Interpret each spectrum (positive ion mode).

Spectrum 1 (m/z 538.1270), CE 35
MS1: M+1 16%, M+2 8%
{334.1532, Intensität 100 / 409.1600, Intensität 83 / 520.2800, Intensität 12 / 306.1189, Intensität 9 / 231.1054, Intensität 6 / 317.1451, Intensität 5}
No annotation. Retention time: 1558 s.

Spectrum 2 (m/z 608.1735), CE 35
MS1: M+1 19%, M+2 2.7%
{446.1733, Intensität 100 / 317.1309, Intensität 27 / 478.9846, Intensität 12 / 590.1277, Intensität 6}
Ranked ion formulas (unconfirmed): C29H31NNaO12+ (score 0.17, explains 64%). Retention time: 1532 s.

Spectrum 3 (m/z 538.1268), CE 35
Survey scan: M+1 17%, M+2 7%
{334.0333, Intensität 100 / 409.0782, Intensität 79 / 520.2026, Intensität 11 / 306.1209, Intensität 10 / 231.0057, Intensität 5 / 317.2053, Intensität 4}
Unassigned. Retention time: 1561 s.

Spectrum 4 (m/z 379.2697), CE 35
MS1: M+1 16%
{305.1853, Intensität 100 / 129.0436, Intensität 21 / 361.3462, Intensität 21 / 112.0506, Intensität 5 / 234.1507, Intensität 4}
Ranked ion formulas (unconfirmed): C20H35N4O3+ (score 0.31, explains 49%). Retention time: 1545 s.

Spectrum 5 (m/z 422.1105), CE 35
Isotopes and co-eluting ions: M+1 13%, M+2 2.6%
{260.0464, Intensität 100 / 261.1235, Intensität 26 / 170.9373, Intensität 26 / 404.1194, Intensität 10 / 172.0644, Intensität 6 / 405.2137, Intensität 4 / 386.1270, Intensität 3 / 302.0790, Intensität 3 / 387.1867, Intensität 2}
Ranked ion formulas (unconfirmed): C14H27NNaO8P2+ (score 0.41, explains 74%). Retention time: 1534 s.

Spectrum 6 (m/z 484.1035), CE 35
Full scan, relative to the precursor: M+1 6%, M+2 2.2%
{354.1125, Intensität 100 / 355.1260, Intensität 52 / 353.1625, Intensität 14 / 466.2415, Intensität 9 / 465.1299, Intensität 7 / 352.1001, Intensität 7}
Ranked ion formulas (unconfirmed): C22H23NNaO8S+ (score 0.37, explains 73%). Retention time: 1556 s.

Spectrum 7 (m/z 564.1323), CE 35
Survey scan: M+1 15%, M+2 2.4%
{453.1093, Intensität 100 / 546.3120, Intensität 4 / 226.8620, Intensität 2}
Ranked ion formulas (unconfirmed): C18H31NO17P+ (score 0.49, explains 62%). Retention time: 1545 s.

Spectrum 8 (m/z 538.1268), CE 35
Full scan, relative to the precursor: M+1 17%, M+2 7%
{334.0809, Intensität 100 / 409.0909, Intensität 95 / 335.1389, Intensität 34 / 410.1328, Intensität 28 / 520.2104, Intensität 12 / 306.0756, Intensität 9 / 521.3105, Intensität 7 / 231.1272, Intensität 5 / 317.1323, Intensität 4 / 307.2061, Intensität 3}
Unassigned. Retention time: 1561 s.

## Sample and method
Listed for the study as a whole: Petroselinum crispum, blank sample
MS platform: LTQ-FT (Thermo Fisher Scientific)
Run details: tissue: root; cultivar: Paramount; organism: Petroselinum crispum; treatment: cultivation shelf grown
Study: LC-MS analysis of parsley
Accession: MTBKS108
